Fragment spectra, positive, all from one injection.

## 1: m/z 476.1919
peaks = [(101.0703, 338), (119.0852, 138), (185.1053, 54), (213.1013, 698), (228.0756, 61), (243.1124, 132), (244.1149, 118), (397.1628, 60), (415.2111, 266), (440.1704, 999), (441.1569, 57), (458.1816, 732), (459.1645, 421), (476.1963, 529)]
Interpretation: Ion C25H26N5O5+, likely [M+H]+ of C25H25N5O5; structure open. Class: Diazanaphthalenes. (p = 0.88). Retention 2.6 min.
Structure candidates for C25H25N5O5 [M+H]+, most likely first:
- CC1(C)NC2N(C1=O)c1ccccc1C2(O)CC1C(=O)NC(C)(O)c2nc3ccccc3c(=O)n21 (in silico) 0.19
- none of these 0.81
Peak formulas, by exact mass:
- 101.0703 C4H9N2O+
- 119.0852 C9H11+
- 185.1053 C12H13N2+
- 213.1013 C13H13N2O+
- 228.0756 C12H10N3O2+
- 243.1124 C14H15N2O2+
- 244.1149 C11H18NO5+
- 397.1628 C24H21N4O2+ loss of CH5NO3
- 440.1704 C25H22N5O3+ loss of 2 H2O
- 441.1569 C25H21N4O4+ loss of H2O + NH3
- 458.1816 C25H24N5O4+ loss of H2O
- 459.1645 C25H23N4O5+ loss of NH3
- 476.1963 C25H26N5O5+ (precursor)

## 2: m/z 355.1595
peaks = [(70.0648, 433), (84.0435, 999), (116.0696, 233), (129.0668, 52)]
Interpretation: Ion formula probably C15H23N4O6+. (p = 0.58). Retention 0.5 min.
Structure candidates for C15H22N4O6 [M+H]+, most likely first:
- Pglu-glu-pro-amide, NC(=O)C1CCCN1C(=O)C(CCC(=O)O)NC(=O)C1CCC(=O)N1 0.29
- NC(=O)CCC(NC(=O)C1CCC(=O)N1)C(=O)N1CCCC1C(=O)O (in silico) 0.04
- none of these 0.67
Peak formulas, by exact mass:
- 70.0648 C4H8N+
- 84.0435 C4H6NO+
- 116.0696 C5H10NO2+
- 129.0668 C5H9N2O2+

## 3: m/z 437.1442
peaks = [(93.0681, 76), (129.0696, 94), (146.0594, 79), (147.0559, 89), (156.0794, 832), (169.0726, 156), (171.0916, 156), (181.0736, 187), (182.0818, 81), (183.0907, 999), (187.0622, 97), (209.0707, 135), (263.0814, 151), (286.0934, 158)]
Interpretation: Ion C22H21N4O6+, likely [M+H]+ of C22H20N4O6; structure open. (p = 0.85). Retention 2.5 min.
Structure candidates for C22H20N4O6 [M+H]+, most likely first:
- CC1C(=O)N2c3ccccc3C(O)(CC(C(=O)O)n3cnc4ccccc4c3=O)C2N1O (in silico) 0.13
- O=C(O)C(CC1(O)c2ccccc2N2C(=O)C(CO)NC21)n1cnc2ccccc2c1=O (in silico) 0.03
- none of these 0.84
Peak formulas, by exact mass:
- 93.0681 C7H9+
- 129.0696 C10H9+
- 146.0594 C9H8NO+
- 147.0559 C8H7N2O+
- 156.0794 C11H10N+
- 169.0726 C6H9N4O2+
- 171.0916 C11H11N2+
- 182.0818 C9H12NO3+
- 183.0907 C12H11N2+
- 209.0707 C13H9N2O+
- 263.0814 C16H11N2O2+

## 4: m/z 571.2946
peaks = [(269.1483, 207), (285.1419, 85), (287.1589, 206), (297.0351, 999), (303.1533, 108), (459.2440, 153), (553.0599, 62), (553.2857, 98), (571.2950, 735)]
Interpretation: Ranked ion formulas (unconfirmed): C26H43N4O10+, score 0.15. Retention 1.6 min.

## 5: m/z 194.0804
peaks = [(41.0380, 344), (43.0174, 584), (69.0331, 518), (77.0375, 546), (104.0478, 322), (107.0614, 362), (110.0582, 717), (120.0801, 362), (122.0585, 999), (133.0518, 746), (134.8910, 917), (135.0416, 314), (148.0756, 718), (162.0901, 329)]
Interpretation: Ion C10H12NO3+, likely [M+H]+ of C10H11NO3; structure open. (p = 0.84). Retention 0.6 min.
Peak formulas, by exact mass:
- 41.0380 C3H5+
- 43.0174 C2H3O+
- 69.0331 C4H5O+
- 77.0375 C6H5+
- 104.0478 C7H6N+ loss of C3H6O3
- 110.0582 C6H8NO+ loss of C4H4O2
- 120.0801 C8H10N+ loss of C2H2O3
- 122.0585 C7H8NO+ loss of C3H4O2
- 148.0756 C9H10NO+ loss of CH2O2

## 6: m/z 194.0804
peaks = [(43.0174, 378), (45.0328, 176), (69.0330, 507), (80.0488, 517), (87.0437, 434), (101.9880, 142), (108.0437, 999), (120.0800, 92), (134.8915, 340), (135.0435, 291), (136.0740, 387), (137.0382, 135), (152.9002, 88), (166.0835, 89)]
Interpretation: Ion formula probably C10H12NO3+. (p = 0.73). Retention 1.1 min.
Peak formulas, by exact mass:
- 43.0174 C2H3O+
- 45.0328 C2H5O+
- 69.0330 C4H5O+
- 80.0488 C5H6N+
- 87.0437 C4H7O2+
- 108.0437 C6H6NO+ loss of C4H6O2
- 120.0800 C8H10N+ loss of C2H2O3
- 135.0435 C8H7O2+ loss of C2H5NO
- 136.0740 C8H10NO+ loss of C2H2O2

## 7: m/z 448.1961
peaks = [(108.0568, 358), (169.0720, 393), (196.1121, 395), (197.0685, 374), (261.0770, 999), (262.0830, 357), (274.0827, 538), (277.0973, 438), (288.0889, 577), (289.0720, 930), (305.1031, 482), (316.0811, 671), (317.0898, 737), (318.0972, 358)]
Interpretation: No confident match or formula. Retention 2.9 min.

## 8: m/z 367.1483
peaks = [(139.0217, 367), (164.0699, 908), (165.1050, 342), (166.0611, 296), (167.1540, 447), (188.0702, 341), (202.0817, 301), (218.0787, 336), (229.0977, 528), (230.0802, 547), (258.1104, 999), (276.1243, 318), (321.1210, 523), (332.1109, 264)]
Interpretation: Mass differences fit H2O + NH3 to 332.1109, C8H13NO5 to 164.0699. Ranked ion formulas (unconfirmed): C17H23N2O7+, score 0.69. If right, neutral C17H22N2O7, [M+H]+. If C17H23N2O7+: fragment formulas: 332.1109 C17H18NO6+, 276.1243 C15H18NO4+, 258.1104 C15H16NO3+, 230.0802 C13H12NO3+, 229.0977 C13H13N2O2+, 218.0787 C12H12NO3+, 188.0702 C11H10NO2+, 167.1540 C10H19N2+, 164.0699 C9H10NO2+, 139.0217 C3H7O6+. Retention 0.9 min.

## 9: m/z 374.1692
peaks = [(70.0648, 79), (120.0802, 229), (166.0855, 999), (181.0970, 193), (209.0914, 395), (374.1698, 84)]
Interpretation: Ion C19H24N3O5+, likely [M+H]+ of C19H23N3O5; structure open. (p = 0.74). Retention 1.6 min.
Structure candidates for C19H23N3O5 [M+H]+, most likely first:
- O=C1CCC(C(=O)N2CCCC2C(=O)NC(Cc2ccccc2)C(=O)O)N1 (in silico) 0.12
- O=C1CCC(C(=O)NC(Cc2ccccc2)C(=O)N2CCCC2C(=O)O)N1 0.05
- none of these 0.83
Peak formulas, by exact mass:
- 70.0648 C4H8N+
- 120.0802 C8H10N+
- 166.0855 C9H12NO2+
- 181.0970 C9H13N2O2+
- 209.0914 C10H13N2O3+
- 374.1698 C19H24N3O5+ (precursor)

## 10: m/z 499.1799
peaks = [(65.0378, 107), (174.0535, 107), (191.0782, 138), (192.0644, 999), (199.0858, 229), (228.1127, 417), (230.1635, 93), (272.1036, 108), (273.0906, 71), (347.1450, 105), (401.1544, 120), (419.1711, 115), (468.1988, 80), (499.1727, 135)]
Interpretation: Ion formula probably C24H27N4O8+. This ion alone may not settle the call. (p = 0.81). Retention 2.4 min.
Peak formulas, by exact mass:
- 65.0378 C5H5+
- 174.0535 C10H8NO2+
- 191.0782 C5H11N4O4+
- 192.0644 C10H10NO3+
- 199.0858 C12H11N2O+
- 228.1127 C13H14N3O+
- 230.1635 C14H20N3+
- 273.0906 C19H13O2+
- 401.1544 C22H25O7+ loss of C2H2N4O

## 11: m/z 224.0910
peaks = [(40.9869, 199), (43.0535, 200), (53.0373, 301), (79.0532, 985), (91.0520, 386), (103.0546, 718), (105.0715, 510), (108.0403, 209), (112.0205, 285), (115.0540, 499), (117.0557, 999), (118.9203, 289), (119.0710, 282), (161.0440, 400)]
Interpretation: Ion C11H14NO4+, likely [M+H]+ of C11H13NO4; structure open. (p = 0.72). Retention 0.5 min.
Peak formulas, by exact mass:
- 43.0535 C3H7+
- 53.0373 C4H5+
- 79.0532 C6H7+
- 103.0546 C8H7+
- 105.0715 C8H9+
- 115.0540 C9H7+
- 117.0557 C5H9O3+
- 119.0710 C5H11O3+

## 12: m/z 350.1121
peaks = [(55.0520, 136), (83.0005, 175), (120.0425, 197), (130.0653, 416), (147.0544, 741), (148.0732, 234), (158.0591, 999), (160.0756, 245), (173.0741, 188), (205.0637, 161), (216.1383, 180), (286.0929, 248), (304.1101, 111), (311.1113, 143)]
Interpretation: Ion C19H16N3O4+, likely [M+H]+ of C19H15N3O4; structure open. This scan alone may not settle the call. (p = 0.87). Retention 2.4 min.
Peak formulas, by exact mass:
- 120.0425 C7H6NO+
- 130.0653 C9H8N+
- 147.0544 C8H7N2O+
- 158.0591 C10H8NO+
- 160.0756 C10H10NO+
- 205.0637 C15H9O+
- 304.1101 C18H14N3O2+ loss of CH2O2

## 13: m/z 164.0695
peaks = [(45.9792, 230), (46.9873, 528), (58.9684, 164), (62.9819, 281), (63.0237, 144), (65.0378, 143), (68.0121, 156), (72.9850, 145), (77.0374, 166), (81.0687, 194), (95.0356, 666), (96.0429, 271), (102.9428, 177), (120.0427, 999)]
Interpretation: Ion formula probably C9H10NO2+. This scan alone may not settle the call. (p = 0.85). Retention 1.2 min.
Structure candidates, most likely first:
- Adrenalone, CNCC(=O)c1ccc(O)c(O)c1 as [M+H-H2O]+ 0.24
- 3-hydroxy-5-methyl-5,6-dihydrocyclopenta[b]pyridin-7-one, CC1CC(=O)c2ncc(O)cc21 as [M+H]+ 0.07
- 4-oxo-4-(pyridin-3-yl)butanal, O=CCCC(=O)c1cccnc1 as [M+H]+ 0.05
- none of these 0.64
Peak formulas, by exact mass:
- 63.0237 C5H3+
- 65.0378 C5H5+ loss of C4H5NO2
- 68.0121 C3H2NO+ loss of C6H8O
- 77.0374 C6H5+ loss of C3H5NO2
- 81.0687 C6H9+ loss of C3HNO2
- 96.0429 C5H6NO+ loss of C4H4O
- 120.0427 C7H6NO+ loss of C2H4O

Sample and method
Species: Penicillium atrosanguineum
Acquired on: 6545 Q-TOF LC/MS
Extract: methanol 1:1
Medium: MEA-OX
Time: 11 days
Strain: 34669
Genotype: wild type
Project: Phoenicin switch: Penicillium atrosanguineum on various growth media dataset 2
Tags: Penicillium, phoenicin
